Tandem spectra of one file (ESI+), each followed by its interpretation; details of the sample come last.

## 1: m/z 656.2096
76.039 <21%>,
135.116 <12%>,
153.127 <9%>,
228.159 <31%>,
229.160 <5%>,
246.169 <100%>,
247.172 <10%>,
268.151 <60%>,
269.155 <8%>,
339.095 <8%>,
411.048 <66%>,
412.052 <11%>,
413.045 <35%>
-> Fragments with one fitting formula: 153.127 C10H17O+, 135.116 C10H15+, 76.039 C2H6NO2+. Retention 427 s.

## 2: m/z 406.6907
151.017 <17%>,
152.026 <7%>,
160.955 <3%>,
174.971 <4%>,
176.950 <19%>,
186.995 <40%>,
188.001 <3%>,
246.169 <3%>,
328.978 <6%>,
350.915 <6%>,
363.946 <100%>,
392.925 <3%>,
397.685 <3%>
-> Likely inorganic or metal-containing ion. Retention 429 s.

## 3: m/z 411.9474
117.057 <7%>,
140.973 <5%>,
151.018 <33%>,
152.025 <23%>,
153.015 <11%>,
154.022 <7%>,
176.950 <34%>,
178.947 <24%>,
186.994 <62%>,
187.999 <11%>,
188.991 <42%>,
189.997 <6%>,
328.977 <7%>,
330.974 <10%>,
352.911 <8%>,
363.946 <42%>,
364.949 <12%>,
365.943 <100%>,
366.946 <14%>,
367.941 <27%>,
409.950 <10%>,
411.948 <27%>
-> Losses from the precursor: CH2O2 to 365.943, CH4S to 363.946. Retention 429 s.

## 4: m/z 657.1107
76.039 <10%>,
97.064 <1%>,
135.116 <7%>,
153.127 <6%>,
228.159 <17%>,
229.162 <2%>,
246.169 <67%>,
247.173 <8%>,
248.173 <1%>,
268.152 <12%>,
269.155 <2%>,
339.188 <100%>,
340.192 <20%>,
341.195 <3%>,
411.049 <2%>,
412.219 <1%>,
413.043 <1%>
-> Fragments with one fitting formula: 153.127 C10H17O+, 135.116 C10H15+, 76.039 C2H6NO2+. Retention 430 s.

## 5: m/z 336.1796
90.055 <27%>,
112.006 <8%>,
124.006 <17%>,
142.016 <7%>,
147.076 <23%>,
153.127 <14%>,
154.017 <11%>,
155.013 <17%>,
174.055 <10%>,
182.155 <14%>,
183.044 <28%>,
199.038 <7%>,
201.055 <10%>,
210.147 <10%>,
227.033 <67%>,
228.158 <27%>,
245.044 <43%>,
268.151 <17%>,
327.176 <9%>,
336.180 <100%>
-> Fragments with one fitting formula: 153.127 C10H17O+, 147.076 C5H11N2O3+, 90.055 C3H8NO2+. Retention 435 s.

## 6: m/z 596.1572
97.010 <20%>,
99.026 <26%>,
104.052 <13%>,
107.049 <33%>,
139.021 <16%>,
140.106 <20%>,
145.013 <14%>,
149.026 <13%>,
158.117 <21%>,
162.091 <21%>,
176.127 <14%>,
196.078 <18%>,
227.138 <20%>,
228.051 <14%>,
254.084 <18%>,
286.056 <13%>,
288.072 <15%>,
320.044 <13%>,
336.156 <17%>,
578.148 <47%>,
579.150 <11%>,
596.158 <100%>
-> Losses from the precursor: H2O to 578.148. Fragments with one fitting formula: 158.117 C8H16NO2+, 140.106 C8H14NO+, 107.049 C7H7O+. Retention 440 s.

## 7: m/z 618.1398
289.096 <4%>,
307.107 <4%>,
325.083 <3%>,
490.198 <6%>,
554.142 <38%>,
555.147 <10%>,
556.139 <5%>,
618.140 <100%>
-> Candidate ion formulas, none certain: C20H34N3O15P2+ (score 0.19, explains 100%). Retention 441 s.

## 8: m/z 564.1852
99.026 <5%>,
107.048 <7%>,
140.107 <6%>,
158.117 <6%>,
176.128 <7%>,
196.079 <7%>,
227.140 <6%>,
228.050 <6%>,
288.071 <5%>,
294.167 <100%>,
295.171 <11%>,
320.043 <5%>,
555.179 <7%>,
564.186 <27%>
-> Fragments with one fitting formula: 158.117 C8H16NO2+, 140.107 C8H14NO+, 107.048 C7H7O+. Retention 465 s.

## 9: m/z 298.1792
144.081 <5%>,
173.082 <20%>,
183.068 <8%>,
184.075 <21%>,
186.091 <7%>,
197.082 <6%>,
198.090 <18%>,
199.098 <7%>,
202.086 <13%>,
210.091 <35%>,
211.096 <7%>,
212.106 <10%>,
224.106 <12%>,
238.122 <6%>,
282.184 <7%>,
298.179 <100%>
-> Candidate ion formulas, none certain: C19H24NO2+ (score 0.76, explains 82%). Top candidate: [M+H]+ of C19H23NO2. Under C19H24NO2+: fragments: 238.122 C16H16NO+, 224.106 C15H14NO+, 212.106 C14H14NO+, 210.091 C14H12NO+, 198.090 C13H12NO+, 186.091 C12H12NO+, 184.075 C12H10NO+, 144.081 C10H10N+. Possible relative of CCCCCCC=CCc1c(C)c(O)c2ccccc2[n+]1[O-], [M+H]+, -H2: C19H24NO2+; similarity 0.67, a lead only. Retention 493 s.

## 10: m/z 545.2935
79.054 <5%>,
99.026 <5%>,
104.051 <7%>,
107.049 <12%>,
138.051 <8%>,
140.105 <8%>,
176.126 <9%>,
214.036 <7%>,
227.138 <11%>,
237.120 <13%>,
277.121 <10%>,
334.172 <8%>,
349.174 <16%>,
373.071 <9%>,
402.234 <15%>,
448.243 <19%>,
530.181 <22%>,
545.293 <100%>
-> Ion C26H42N4NaO7+, likely [M+Na]+ of C26H42N4O7; structure open. Retention 493 s.
Peak formulas, by exact mass: m/z 79.054 C6H7+; m/z 107.049 C7H7O+; m/z 140.105 C8H14NO+; m/z 176.126 C8H18NO3+; m/z 227.138 C11H19N2O3+; m/z 237.120 C10H18N2NaO3+; m/z 277.121 C19H17O2+; m/z 334.172 C15H25N3NaO4+; m/z 402.234 C20H33N3NaO4+ (C6H9NO3 lost); m/z 545.293 C26H42N4NaO7+ (precursor)

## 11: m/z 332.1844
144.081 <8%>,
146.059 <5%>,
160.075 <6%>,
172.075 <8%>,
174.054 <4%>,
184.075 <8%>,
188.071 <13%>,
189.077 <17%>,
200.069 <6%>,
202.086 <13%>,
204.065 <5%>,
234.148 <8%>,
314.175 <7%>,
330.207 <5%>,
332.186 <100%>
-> Losses from the precursor: H2O to 314.175. Fragments with one fitting formula: 144.081 C10H10N+. Retention 510 s.

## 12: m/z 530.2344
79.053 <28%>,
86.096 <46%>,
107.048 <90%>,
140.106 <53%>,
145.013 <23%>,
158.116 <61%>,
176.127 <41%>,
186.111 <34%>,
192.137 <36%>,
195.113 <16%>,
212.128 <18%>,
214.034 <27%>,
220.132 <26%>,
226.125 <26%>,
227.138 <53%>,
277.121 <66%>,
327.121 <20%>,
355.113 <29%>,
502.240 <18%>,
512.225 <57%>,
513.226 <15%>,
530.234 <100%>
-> Losses from the precursor: H2O to 512.225, CO to 502.240. Fragments with one fitting formula: 145.013 C5H5O5+, 107.048 C7H7O+, 86.096 C5H12N+, 79.053 C6H7+. Often a marker: 86.096 (leucine or isoleucine immonium); isomers are possible. Candidate ion formulas, none certain: C26H37NNaO9+ (score 0.19, explains 96%). Retention 533 s.

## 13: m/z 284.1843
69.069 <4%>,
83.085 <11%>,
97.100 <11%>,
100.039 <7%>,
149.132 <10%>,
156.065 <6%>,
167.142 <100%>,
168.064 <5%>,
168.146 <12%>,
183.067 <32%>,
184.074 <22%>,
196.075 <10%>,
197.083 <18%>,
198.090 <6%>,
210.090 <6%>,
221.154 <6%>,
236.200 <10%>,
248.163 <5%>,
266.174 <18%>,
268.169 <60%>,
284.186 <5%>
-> Ion formula C15H26NO4+; adduct and structure open. Retention 540 s.

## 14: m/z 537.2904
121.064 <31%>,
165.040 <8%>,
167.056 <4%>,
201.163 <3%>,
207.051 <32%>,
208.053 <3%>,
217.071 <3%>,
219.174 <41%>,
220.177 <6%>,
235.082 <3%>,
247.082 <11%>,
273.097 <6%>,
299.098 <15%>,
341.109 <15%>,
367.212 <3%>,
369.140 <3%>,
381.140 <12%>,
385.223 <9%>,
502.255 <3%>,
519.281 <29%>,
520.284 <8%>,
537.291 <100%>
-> Ion C26H41N4O8+, likely [M+H]+ of C26H40N4O8; structure open. Retention 541 s.
Peak formulas, by exact mass: m/z 121.064 C8H9O+; m/z 165.040 C6H5N4O2+; m/z 167.056 C6H7N4O2+; m/z 201.163 C15H21+; m/z 207.051 C8H7N4O3+; m/z 217.071 C10H9N4O2+; m/z 219.174 C15H23O+; m/z 235.082 C10H11N4O3+; m/z 247.082 C11H11N4O3+; m/z 273.097 C13H13N4O3+; m/z 299.098 C11H15N4O6+; m/z 381.140 C18H23NO8+•; m/z 385.223 C23H31NO4+•; m/z 537.291 C26H41N4O8+ (precursor)

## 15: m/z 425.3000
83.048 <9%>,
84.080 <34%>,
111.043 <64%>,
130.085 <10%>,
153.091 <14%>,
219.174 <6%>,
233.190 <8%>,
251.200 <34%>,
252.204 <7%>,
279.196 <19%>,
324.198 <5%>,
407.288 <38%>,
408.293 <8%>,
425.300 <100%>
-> Ion formula probably C23H41N2O5+. Retention 547 s.
Peak formulas, by exact mass: m/z 83.048 C5H7O+; m/z 84.080 C5H10N+; m/z 111.043 C6H7O2+; m/z 130.085 C6H12NO2+; m/z 153.091 C9H13O2+; m/z 251.200 C16H27O2+ (C7H14N2O3 lost); m/z 279.196 C20H25N+•; m/z 407.288 C23H39N2O4+ (H2O lost); m/z 425.300 C23H41N2O5+ (precursor)

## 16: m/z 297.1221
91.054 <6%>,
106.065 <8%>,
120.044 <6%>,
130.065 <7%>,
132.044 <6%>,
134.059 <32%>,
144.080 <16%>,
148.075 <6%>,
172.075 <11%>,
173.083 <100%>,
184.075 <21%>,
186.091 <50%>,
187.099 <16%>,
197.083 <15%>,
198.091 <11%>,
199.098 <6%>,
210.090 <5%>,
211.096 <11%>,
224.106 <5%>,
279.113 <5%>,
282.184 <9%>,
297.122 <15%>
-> Candidate ion formulas, none certain: C17H17N2O3+ (score 0.70, explains 83%). Top candidate: [M+H]+ of C17H16N2O3. Under C17H17N2O3+: fragment formulas: 224.106 C15H14NO+, 210.090 C14H12NO+, 198.091 C13H12NO+, 186.091 C12H12NO+, 184.075 C12H10NO+, 172.075 C11H10NO+, 148.075 C9H10NO+, 144.080 C10H10N+, 134.059 C8H8NO+, 132.044 C8H6NO+, 130.065 C9H8N+, 120.044 C7H6NO+, 106.065 C7H8N+, 91.054 C7H7+. Retention 550 s.

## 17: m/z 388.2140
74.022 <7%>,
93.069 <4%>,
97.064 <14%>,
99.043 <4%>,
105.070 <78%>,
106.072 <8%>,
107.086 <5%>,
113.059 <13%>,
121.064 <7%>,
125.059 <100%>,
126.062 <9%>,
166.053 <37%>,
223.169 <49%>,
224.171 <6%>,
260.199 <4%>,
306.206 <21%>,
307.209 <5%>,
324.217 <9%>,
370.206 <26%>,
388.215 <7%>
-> Fragments with one fitting formula: 125.059 C7H9O2+, 121.064 C8H9O+, 113.059 C6H9O2+, 105.070 C8H9+, 97.064 C6H9O+. Retention 557 s.

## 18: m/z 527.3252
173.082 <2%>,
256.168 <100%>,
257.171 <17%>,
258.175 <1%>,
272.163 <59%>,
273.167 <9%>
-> Candidate ion formulas, none certain: C22H47N4O10+ (score 0.13, explains 96%). Retention 561 s.

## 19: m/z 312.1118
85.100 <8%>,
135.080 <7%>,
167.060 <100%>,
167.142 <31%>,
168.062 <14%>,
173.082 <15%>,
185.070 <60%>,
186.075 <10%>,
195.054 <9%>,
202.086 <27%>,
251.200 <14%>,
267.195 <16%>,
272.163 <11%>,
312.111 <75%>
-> Ion formula probably C20H14N3O+. Retention 597 s.
Peak formulas, by exact mass: m/z 167.060 C11H7N2+ (C9H7NO lost); m/z 185.070 C11H9N2O+ (C9H5N lost); m/z 195.054 C12H7N2O+ (C8H7N lost); m/z 312.111 C20H14N3O+ (precursor)
Possible structures for C20H13N3O [M+H]+ (probability): (1H-Indol-3-yl)(9H-pyrido[3,4-b]indol-1-yl)methanone, O=C(c1c[nH]c2ccccc12)c1nccc2c1[nH]c1ccccc12, p=7%; Marinoquinoline F, O=C(c1c[nH]c2ccccc12)c1nc2ccccc2c2cc[nH]c12, p=7%; not listed, p=86%

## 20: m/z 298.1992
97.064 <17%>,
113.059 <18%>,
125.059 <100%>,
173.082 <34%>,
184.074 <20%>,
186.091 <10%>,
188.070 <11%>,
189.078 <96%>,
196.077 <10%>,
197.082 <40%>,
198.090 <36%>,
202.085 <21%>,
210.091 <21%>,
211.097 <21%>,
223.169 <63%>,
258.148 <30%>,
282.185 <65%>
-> Ion formula C16H28NO4+; adduct and structure open. Retention 597 s.

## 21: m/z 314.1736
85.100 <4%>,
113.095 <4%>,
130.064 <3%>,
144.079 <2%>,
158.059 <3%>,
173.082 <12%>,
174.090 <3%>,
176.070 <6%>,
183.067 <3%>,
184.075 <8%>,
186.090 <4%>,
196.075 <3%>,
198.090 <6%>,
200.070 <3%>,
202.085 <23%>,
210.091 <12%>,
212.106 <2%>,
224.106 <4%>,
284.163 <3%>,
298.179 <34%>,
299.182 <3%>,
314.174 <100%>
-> Ion formula probably C19H24NO3+. This spectrum alone may not be enough to confirm it. Retention 601 s.
Peak formulas, by exact mass: m/z 85.100 C6H13+; m/z 113.095 C7H13O+; m/z 130.064 C9H8N+ (C10H16O3 lost); m/z 144.079 C10H10N+ (C9H14O3 lost); m/z 158.059 C10H8NO+ (C9H16O2 lost); m/z 173.082 C11H11NO+•; m/z 174.090 C11H12NO+ (C8H12O2 lost); m/z 176.070 C10H10NO2+ (C9H14O lost); m/z 184.075 C12H10NO+ (C7H14O2 lost); m/z 186.090 C12H12NO+ (C7H12O2 lost); m/z 196.075 C13H10NO+ (C6H14O2 lost); m/z 198.090 C13H12NO+ (C6H12O2 lost); m/z 200.070 C12H10NO2+ (C7H14O lost); m/z 202.085 C12H12NO2+ (C7H12O lost); m/z 210.091 C14H12NO+ (C5H12O2 lost); m/z 212.106 C14H14NO+ (C5H10O2 lost); m/z 224.106 C15H14NO+ (C4H10O2 lost); m/z 284.163 C18H22NO2+ (CH2O lost); m/z 314.174 C19H24NO3+ (precursor)

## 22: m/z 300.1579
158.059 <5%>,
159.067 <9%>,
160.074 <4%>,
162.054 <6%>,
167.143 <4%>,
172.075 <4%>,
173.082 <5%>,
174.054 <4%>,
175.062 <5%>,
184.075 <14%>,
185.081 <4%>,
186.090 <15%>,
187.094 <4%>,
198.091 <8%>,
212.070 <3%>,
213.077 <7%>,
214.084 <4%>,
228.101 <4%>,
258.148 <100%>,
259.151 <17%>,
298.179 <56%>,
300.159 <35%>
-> Ion C18H22NO3+, likely [M+H]+ of C18H21NO3; structure open. Retention 607 s.
Peak formulas, by exact mass: m/z 158.059 C10H8NO+ (C8H14O2 lost); m/z 162.054 C9H8NO2+ (C9H14O lost); m/z 172.075 C11H10NO+ (C7H12O2 lost); m/z 184.075 C12H10NO+ (C6H12O2 lost); m/z 186.090 C12H12NO+ (C6H10O2 lost); m/z 198.091 C13H12NO+ (C5H10O2 lost); m/z 228.101 C14H14NO2+ (C4H8O lost); m/z 258.148 C16H20NO2+ (C2H2O lost); m/z 300.159 C18H22NO3+ (precursor)

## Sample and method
Organism or sample type: Burkholderia
Acquired on: impact
This injection: strain: Burkholderia thailandensis E264; medium: LB; time: 48 h; extract: ethyl acetate
Data set: Burkholderia trimethoprim LB
Repository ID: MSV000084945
